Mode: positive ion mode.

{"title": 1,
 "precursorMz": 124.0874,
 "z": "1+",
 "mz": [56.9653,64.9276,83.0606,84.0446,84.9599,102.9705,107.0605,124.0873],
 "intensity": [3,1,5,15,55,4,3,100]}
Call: Best ion formula, uncertain: C6H10N3+. The call may need more than this one scan. RT 3.5 min.

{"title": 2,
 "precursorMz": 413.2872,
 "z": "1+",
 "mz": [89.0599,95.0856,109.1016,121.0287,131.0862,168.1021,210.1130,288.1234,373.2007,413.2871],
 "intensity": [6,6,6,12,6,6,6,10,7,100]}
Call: Small ions: 131.0862 C10H11+, 109.1016 C8H13+, 95.0856 C7H11+, 89.0599 C4H9O2+. RT 3.5 min.

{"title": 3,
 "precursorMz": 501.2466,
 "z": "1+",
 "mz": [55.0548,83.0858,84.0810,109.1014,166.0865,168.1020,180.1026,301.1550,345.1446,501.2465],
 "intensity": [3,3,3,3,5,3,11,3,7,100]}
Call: Small ions: 109.1014 C8H13+, 84.0810 C5H10N+, 83.0858 C6H11+, 55.0548 C4H7+. RT 3.6 min.

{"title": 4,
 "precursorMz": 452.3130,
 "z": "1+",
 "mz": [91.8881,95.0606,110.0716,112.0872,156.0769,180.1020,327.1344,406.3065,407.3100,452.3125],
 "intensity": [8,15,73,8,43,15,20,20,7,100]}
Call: Assigned ions: 156.0769 C6H10N3O2+, 110.0716 C5H8N3+. Best ion formula, uncertain: C24H42N3O5+. RT 3.6 min.
Structure candidates for C24H41N3O5 [M+H]+, most likely first: O=C(O)CCCCCCCCCCCCCCCCC(=O)NC(Cc1cnc[nH]1)C(=O)O (in silico) (11%) | not listed (89%)

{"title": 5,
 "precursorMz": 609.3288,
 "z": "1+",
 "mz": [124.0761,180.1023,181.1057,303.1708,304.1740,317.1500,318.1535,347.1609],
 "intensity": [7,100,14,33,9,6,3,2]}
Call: Peaks explained: 303.1708 C17H23N2O3+, 180.1023 C10H14NO2+. Best ion formula, uncertain: C33H45N4O7+. Likely class: Tetrapyrroles and derivatives. RT 3.6 min.

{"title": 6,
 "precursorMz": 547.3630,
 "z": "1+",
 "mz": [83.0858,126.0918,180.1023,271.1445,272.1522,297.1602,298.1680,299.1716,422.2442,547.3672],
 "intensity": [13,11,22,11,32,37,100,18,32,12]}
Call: Small ions: 126.0918 C7H12NO+, 83.0858 C6H11+. RT 3.6 min.

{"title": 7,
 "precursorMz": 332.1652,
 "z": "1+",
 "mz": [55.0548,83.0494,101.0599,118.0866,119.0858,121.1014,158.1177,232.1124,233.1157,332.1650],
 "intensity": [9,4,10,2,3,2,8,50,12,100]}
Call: Ion C22H22NO2+, likely [M]+ of C22H22NO2; structure open. A better scan would help confirm this. RT 3.6 min.
Structure candidates for C22H22NO2 [M]+, most likely first: 5-(3,5-diphenylpyridin-1-ium-1-yl)pentanoic acid, O=C(O)CCCC[n+]1cc(-c2ccccc2)cc(-c2ccccc2)c1 (39%) | O=C(O)CCCC[n+]1ccc(C=Cc2cccc3ccccc23)cc1 (in silico) (5%) | not listed (56%)

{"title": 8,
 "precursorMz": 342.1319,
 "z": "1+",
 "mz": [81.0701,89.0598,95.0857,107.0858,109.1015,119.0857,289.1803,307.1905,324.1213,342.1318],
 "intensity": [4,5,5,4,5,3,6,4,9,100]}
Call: Neutral losses: H2O to 324.1213. Main product ions: 324.1213 C17H19NNaO4+, 119.0857 C9H11+, 109.1015 C8H13+, 107.0858 C8H11+, 95.0857 C7H11+, 81.0701 C6H9+. Best ion formula, uncertain: C17H21NNaO5+. RT 3.6 min.
Structure candidates for C17H21NO5 [M+Na]+, most likely first: COc1ccc(C2CC(=O)C(C=NCCO)=C(O)C2)cc1OC (4%) | O=C(NC12CC3CC(CC(C3)C1O)C2)c1cc(O)c(O)c(O)c1 (in silico) (4%) | O=C(NC12CC3CC(CC(O)(C3)C1)C2)c1cc(O)c(O)c(O)c1 (in silico) (3%) | not listed (89%)

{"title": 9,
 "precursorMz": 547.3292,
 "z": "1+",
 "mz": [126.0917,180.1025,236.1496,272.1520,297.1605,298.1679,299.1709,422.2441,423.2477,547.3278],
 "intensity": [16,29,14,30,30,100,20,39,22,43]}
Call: Ion C32H43N4O4+, likely [M+H]+ of C32H42N4O4; structure open. A better scan would help confirm this. RT 3.6 min.

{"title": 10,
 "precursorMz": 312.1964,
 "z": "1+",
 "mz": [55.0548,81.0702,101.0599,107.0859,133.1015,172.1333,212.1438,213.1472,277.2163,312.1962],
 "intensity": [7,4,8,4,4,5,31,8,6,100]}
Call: Fragments: 212.1438 C15H18N+, 101.0599 C5H9O2+. Best ion formula, uncertain: C20H26NO2+. RT 3.6 min.

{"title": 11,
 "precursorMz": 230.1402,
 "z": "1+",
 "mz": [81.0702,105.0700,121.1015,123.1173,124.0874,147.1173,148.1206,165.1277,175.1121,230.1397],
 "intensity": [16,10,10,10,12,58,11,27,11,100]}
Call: Ion C12H16N5+, likely [M+H]+ of C12H15N5; structure open. A better scan would help confirm this. RT 3.6 min.
Structure candidates for C12H15N5 [M+H]+, most likely first: Cc1cc(C)nc(Nc2nc(C)cc(C)n2)n1 (39%) | Cc1cc(Nc2cc(C)nc(C)n2)nc(C)n1 (5%) | Cc1cc(Nc2nc(C)cc(C)n2)nc(C)n1 (in silico) (4%) | not listed (52%)

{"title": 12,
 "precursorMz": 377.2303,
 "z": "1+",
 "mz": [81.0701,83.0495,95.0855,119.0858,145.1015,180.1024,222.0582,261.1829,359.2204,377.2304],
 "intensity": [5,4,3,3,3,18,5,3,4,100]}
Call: Neutral losses: H2O to 359.2204. Best ion formula, uncertain: C20H34NaO5+. A better scan would help confirm this. RT 3.6 min.

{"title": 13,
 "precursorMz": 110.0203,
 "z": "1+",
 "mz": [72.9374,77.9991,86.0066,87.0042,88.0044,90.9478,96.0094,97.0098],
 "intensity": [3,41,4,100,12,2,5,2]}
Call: Reads as magnesium adduct ion (MgC2H4N3O+). A better scan would help confirm this. RT 3.6 min.

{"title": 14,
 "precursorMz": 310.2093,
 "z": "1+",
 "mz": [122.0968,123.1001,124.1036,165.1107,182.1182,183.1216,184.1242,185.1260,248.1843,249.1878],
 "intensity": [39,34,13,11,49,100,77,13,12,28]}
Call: No confident match or formula. RT 3.6 min.

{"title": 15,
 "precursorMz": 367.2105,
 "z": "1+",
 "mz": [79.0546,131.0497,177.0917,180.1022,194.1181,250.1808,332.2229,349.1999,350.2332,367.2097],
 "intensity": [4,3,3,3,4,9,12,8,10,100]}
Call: Neutral losses: H2O to 349.1999. Small ions: 79.0546 C6H7+. RT 3.6 min.

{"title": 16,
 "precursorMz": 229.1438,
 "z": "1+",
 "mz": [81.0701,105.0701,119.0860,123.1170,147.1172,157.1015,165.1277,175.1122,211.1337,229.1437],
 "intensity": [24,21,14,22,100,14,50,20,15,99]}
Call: Neutral losses: H2O to 211.1337, 3 H2O to 175.1122, CH2O2 + H2O to 165.1277. Fragment formulas: 165.1277 C11H17O+, 147.1172 C11H15+, 123.1170 C9H15+, 81.0701 C6H9+. Likely the lipid FA 12:2;O2 (C12H20O4, [M+H]+). RT 3.7 min.

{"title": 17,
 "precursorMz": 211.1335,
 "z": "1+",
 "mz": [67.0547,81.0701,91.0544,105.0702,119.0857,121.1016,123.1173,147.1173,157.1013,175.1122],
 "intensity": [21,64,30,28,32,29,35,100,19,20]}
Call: Neutral losses: 2 H2O to 175.1122, 3 H2O to 157.1013, CH2O2 + H2O to 147.1173. A weak lead: FA 12:2;O2, C12H20O4, [M+H-H2O]+. RT 3.7 min.

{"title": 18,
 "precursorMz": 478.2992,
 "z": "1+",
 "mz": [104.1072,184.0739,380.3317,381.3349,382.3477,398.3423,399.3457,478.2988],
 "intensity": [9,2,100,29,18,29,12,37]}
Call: Neutral losses: SO3 to 398.3423. Assigned ions: 398.3423 C27H44NO+, 380.3317 C27H42N+. Best ion formula, uncertain: C27H44NO4S+. Likely class: Steroids and steroid derivatives. RT 3.7 min.

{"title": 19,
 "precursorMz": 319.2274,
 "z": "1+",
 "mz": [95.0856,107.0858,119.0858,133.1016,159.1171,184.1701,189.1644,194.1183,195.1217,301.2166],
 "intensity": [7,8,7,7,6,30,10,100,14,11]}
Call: Neutral losses: H2O to 301.2166. Main product ions: 301.2166 C20H29O2+, 189.1644 C14H21+, 133.1016 C10H13+, 107.0858 C8H11+. Ion formula C20H31O3+; adduct and structure open. Much of the strong signal is not assigned to this ion. RT 3.7 min.

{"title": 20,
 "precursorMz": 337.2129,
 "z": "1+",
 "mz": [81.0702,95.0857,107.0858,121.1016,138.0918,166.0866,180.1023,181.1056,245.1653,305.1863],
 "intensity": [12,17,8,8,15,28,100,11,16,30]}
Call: Neutral losses: CH4O to 305.1863. Tentative formulas, best first: C18H29N2O4+ (score 0.50, explains 84%). The first would be C18H28N2O4 as [M+H]+. If C18H29N2O4+: assigned ions: 305.1863 C17H25N2O3+, 245.1653 C15H21N2O+, 180.1023 C10H14NO2+, 166.0866 C9H12NO2+, 138.0918 C8H12NO+, 95.0857 C7H11+. RT 3.7 min.

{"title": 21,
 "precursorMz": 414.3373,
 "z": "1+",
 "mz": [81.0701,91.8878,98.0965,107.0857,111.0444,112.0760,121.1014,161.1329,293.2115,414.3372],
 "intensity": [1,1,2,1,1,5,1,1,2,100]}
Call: Main product ions: 112.0760 C6H10NO+, 98.0965 C6H12N+, 81.0701 C6H9+. Best ion formula, uncertain: C27H44NO2+. RT 3.7 min.

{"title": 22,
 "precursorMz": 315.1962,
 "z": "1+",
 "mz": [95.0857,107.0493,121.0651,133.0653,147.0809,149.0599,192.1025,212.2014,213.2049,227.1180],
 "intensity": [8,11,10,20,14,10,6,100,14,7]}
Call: Ion formula C20H27O3+; adduct and structure open. This ion alone may not settle the call. Much of the strong signal is not assigned to this ion. RT 3.7 min.

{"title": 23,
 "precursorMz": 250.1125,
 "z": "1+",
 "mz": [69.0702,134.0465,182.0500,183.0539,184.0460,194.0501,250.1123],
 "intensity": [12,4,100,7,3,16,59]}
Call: Neutral losses: C4H8 to 194.0501, C5H8 to 182.0500. Fragment formulas: 194.0501 C7H8N5S+, 182.0500 C6H8N5S+, 134.0465 C5H4N5+, 69.0702 C5H9+. Tentatively N-(3-methylbut-2-enyl)-2-methylsulfanyl-7H-purin-6-amine, CSc1nc(NCC=C(C)C)c2[nH]cnc2n1 (C11H15N5S, [M+H]+). RT 3.7 min.
Structure candidates for C11H15N5S [M+H]+, most likely first: N-(3-methylbut-2-enyl)-2-methylsulfanyl-7H-purin-6-amine, CSc1nc(NCC=C(C)C)c2[nH]cnc2n1 (62%) | not listed (38%)

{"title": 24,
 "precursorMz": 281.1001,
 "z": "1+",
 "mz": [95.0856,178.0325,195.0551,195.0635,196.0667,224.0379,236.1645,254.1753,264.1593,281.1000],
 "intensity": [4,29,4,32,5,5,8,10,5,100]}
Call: Peaks explained: 195.0635 C8H12NaO4+, 95.0856 C7H11+. Best ion formula, uncertain: C12H18NaO6+. RT 3.7 min.

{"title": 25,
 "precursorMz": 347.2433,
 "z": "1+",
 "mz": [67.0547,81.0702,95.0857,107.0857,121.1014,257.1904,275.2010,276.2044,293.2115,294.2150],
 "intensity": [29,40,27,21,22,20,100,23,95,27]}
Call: Neutral losses: 3 H2O to 293.2115. Fragment formulas: 293.2115 C18H29O3+, 275.2010 C18H27O2+, 81.0702 C6H9+. Ion C18H35O6+, likely [M+H]+ of C18H34O6; structure open. Likely class: Fatty Acyls. RT 3.8 min.
Structure candidates for C18H34O6 [M+H]+, most likely first: Phloionic acid, O=C(O)CCCCCCCC(O)C(O)CCCCCCCC(=O)O (30%) | not listed (70%)

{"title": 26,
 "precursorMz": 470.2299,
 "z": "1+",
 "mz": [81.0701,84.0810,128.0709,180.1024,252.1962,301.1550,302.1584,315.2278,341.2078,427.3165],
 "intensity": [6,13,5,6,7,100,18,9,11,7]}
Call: Small ions: 128.0709 C6H10NO2+, 84.0810 C5H10N+, 81.0701 C6H9+. Tentative formulas, best first: C20H37N3NaO6S+ (score 0.12, explains 95%). RT 3.8 min.

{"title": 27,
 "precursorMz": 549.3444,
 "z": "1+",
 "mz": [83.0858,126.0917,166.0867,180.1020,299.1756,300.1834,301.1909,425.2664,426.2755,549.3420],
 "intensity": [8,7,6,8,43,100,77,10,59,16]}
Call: Ion formula C32H45N4O4+; adduct and structure open. A better scan would help confirm this. RT 3.8 min.

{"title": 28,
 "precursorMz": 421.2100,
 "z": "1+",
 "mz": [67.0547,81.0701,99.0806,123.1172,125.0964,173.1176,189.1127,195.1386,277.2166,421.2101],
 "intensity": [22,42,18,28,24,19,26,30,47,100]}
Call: Ion C23H30N2NaO4+, likely [M+Na]+ of C23H30N2O4; structure open. This ion alone may not settle the call. RT 3.8 min.

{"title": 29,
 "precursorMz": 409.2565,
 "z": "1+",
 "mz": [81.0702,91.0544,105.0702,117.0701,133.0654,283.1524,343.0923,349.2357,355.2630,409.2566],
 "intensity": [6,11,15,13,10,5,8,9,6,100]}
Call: Neutral losses: C2H4O2 to 349.2357. Ion C21H38NaO6+, likely [M+Na]+ of C21H38O6; structure open. A better scan would help confirm this. RT 3.8 min.

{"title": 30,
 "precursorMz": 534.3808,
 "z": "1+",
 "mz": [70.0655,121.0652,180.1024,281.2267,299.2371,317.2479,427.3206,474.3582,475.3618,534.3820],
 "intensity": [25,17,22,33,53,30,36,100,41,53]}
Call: Small ions: 121.0652 C8H9O+, 70.0655 C4H8N+. RT 3.8 min.

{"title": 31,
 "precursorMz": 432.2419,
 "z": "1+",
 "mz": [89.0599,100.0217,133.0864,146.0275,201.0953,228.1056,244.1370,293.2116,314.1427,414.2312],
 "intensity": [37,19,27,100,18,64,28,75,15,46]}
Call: Neutral losses: H2O to 414.2312. Ion C21H38NO6S+, likely [M+H]+ of C21H37NO6S; structure open. A better scan would help confirm this. RT 3.8 min.

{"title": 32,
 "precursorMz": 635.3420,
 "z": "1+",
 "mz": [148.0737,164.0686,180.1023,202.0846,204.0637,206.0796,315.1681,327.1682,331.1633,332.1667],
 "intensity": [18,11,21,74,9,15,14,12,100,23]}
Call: Ion C33H48N4NaO7+, likely [M+Na]+ of C33H48N4O7; structure open. Likely class: Tetrapyrroles and derivatives. RT 3.9 min.

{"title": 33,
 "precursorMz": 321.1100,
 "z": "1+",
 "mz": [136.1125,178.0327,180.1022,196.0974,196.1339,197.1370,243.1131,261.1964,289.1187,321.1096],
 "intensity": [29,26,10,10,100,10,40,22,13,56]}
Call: Ion formula C18H18NaO4+; adduct and structure open. This ion alone may not settle the call. Much of the strong signal is not assigned to this ion. RT 3.9 min.

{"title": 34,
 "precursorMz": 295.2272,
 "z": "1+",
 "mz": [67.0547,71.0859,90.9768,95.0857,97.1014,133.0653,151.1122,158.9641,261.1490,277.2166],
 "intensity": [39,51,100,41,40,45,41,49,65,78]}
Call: Neutral losses: H2O to 277.2166. Fragments: 277.2166 C18H29O2+, 151.1122 C10H15O+, 133.0653 C9H9O+, 97.1014 C7H13+, 95.0857 C7H11+, 71.0859 C5H11+. Ion formula C18H31O3+; adduct and structure open. RT 3.9 min.

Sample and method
Source: Homo sapiens
Mass spectrometer: Q Exactive
Study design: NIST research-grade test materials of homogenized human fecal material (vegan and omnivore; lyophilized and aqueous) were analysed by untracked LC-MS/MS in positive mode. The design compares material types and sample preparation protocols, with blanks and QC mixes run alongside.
Material form: aqueous
Extract: methanol-water (1:1)
Treatment: vegan diet
Material: feces
Method: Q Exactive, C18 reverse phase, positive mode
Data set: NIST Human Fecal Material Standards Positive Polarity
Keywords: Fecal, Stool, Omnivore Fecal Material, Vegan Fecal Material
